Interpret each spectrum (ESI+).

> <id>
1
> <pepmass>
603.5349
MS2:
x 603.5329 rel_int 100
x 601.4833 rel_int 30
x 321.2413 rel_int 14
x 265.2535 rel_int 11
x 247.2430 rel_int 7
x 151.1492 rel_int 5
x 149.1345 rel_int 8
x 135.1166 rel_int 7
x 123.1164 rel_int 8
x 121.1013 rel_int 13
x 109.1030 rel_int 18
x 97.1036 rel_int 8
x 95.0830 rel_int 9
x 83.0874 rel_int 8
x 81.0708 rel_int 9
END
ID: Best ion formula, uncertain: C39H71O4+. RT 615 s.

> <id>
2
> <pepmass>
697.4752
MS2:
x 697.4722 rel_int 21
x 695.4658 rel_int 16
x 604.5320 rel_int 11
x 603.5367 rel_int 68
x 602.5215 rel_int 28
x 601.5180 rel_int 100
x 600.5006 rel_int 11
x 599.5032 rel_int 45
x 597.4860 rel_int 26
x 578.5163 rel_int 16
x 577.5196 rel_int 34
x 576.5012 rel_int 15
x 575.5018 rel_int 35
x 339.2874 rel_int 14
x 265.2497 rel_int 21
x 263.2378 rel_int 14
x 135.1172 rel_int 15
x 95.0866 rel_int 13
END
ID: Best ion formula, uncertain: C37H71NaO8P+. RT 643 s.
Assigned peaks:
95.0866 C7H11+
135.1172 C10H15+
263.2378 C18H31O+
265.2497 C16H34NaO+
575.5018 C35H68NaO4+
577.5196 C35H70NaO4+
599.5032 C37H68NaO4+
601.5180 C37H70NaO4+

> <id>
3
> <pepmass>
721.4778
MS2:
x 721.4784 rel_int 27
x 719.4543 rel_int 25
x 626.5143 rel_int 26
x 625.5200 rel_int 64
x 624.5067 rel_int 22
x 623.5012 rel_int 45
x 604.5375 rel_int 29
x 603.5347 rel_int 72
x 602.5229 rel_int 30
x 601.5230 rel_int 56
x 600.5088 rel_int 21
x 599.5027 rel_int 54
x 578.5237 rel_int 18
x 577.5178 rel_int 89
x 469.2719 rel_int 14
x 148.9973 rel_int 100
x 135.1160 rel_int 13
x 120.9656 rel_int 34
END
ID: Best ion formula, uncertain: C39H71NaO8P+. RT 645 s.
Assigned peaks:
135.1160 C10H15+
148.9973 C2H7NaO4P+
599.5027 C37H68NaO4+
623.5012 C39H68NaO4+
625.5200 C39H70NaO4+
721.4784 C39H71NaO8P+ precursor

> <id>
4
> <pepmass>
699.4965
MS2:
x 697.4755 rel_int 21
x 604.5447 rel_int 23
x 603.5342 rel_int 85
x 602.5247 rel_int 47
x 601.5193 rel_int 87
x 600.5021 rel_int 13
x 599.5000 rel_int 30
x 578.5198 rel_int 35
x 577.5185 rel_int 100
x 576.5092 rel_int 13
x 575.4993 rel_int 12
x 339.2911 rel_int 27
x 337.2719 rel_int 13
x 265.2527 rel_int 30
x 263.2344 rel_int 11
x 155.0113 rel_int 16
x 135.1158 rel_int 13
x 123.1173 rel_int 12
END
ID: Likely the lipid PA 36:3 (C39H71O8P, [M+H]+). This scan alone may not settle the call. RT 651 s.
Assigned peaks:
123.1173 C9H15+
135.1158 C10H15+
155.0113 C3H8O5P+
265.2527 C18H33O+
337.2719 C21H37O3+
339.2911 C21H39O3+
576.5092 C37H68O4+•
577.5185 C37H69O4+
599.5000 C39H67O4+
601.5193 C39H69O4+
602.5247 C39H70O4+•
603.5342 C39H71O4+
604.5447 C39H72O4+•

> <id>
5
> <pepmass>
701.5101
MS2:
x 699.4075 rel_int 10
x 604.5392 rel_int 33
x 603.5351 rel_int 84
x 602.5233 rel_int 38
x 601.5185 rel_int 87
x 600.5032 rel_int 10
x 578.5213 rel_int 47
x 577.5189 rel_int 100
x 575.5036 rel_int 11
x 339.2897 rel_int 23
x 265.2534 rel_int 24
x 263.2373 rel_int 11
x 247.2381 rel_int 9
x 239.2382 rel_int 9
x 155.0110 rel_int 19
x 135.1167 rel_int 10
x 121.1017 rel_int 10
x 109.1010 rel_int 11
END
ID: Tentatively CCCCCC=CCC=CCCCCCCCC(=O)OCC(COP(=O)(O)OCC)OC(=O)CCCCCCCCCCCCCCC or a related isomer (C39H73O8P, [M+H]+). Likely class: Glycerophospholipids. RT 652 s.
Assigned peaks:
109.1010 C8H13+
121.1017 C9H13+
135.1167 C10H15+
155.0110 C3H8O5P+
239.2382 C16H31O+
263.2373 C18H31O+
265.2534 C18H33O+
339.2897 C21H39O3+
575.5036 C37H67O4+
577.5189 C37H69O4+
601.5185 C39H69O4+
603.5351 C39H71O4+
Structure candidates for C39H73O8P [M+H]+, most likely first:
1-palmitoyl-2-linoleoyl-glycero-3-phosphoethanol, CCCCCC=CCC=CCCCCCCCC(=O)OC(COC(=O)CCCCCCCCCCCCCCC)COP(=O)(O)OCC 0.30
CCCCCC=CCC=CCCCCCCCC(=O)OCC(COP(=O)(O)OCC)OC(=O)CCCCCCCCCCCCCCC 0.14
CCCCCC=CCCCCCCCC(=O)OCC(COP(=O)(O)OCC)OC(=O)CCCCCCCC=CCCCCCCCCC 0.06
CCCCCCCC=CCCCCCCCC(=O)OCC(COP(=O)(O)OCC)OC(=O)CCCCCCCC=CCCCCCCC 0.05
other 0.45

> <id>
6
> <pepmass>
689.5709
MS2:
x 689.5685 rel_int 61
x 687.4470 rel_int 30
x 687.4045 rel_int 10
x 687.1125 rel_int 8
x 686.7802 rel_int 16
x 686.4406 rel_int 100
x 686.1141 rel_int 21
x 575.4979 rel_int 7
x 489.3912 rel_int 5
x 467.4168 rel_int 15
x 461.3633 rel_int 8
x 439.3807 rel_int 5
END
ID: The ion is C41H78NaO6+. Much of the strong signal is not assigned to this ion. RT 704 s.

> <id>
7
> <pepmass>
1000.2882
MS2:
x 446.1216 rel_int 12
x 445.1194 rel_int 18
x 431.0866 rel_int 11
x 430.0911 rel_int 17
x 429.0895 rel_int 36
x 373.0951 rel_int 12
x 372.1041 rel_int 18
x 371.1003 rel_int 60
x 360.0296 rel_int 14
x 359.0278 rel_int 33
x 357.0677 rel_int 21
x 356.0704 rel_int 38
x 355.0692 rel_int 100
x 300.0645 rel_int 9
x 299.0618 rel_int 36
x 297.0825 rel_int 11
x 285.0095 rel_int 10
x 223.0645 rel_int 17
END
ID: Likely siloxane background ion. RT 718 s.

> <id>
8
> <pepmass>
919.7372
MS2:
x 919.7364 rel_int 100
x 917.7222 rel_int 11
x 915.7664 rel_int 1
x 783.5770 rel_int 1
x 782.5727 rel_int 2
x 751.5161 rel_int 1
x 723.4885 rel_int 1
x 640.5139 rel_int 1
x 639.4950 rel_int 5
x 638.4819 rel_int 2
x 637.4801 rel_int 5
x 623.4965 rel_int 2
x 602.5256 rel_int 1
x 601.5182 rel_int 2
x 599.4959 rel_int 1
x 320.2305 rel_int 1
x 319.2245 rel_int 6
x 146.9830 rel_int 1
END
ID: Best ion formula, uncertain: C57H100NaO7+. RT 788 s.

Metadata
Instrument: maXis
Method: C18 RP-UHPLC, positive polarity, maXis Impact
Run type: blank
Dataset: GFOP - Food - Plate18 fermentedLQ
Keywords: Global FoodOmics, GFOP, food, fermented, liquid, beverage
MassIVE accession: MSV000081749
